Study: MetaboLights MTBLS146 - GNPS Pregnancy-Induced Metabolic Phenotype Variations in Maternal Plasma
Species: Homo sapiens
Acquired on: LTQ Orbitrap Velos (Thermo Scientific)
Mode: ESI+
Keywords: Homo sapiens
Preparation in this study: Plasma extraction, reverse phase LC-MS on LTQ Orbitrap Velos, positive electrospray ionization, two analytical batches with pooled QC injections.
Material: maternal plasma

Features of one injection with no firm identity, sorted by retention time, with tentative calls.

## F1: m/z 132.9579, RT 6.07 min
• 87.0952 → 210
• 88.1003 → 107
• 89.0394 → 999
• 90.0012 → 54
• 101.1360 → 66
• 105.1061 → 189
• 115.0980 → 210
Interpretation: Likely inorganic or metal-containing ion. This scan alone may not settle the call.

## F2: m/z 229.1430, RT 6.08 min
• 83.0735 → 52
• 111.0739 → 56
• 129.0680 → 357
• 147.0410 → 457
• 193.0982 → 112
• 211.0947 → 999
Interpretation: Ion formula probably C12H21O4+. This scan alone may not settle the call. Much of the strong signal is not assigned to this ion.

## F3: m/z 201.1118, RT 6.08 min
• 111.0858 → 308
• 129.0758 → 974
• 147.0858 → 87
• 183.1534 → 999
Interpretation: Ion formula probably C10H17O4+. This scan alone may not settle the call. Much of the strong signal is not assigned to this ion.

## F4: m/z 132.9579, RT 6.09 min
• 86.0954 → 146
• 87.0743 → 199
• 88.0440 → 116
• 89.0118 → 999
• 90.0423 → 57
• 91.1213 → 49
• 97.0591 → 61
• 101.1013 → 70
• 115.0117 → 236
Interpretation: Likely inorganic or metal-containing ion. This scan alone may not settle the call.

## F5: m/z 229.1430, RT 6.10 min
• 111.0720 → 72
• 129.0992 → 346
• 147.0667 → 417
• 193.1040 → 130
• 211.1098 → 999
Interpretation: The ion is C12H21O4+. This scan alone may not settle the call. Much of the strong signal is not assigned to this ion.

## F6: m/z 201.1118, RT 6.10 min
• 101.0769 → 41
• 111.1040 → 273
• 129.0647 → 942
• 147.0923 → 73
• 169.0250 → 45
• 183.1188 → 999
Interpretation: Ion formula probably C10H17O4+. This scan alone may not settle the call. Much of the strong signal is not assigned to this ion.

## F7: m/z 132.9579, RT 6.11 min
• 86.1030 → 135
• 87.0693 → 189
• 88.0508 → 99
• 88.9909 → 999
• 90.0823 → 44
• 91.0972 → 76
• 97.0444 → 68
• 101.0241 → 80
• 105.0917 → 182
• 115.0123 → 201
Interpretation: Likely inorganic or metal-containing ion. This scan alone may not settle the call.

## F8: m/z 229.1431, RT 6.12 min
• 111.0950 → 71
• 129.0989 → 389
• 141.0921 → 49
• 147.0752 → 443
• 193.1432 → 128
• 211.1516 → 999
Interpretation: Ion formula probably C12H21O4+. This scan alone may not settle the call. Much of the strong signal is not assigned to this ion.
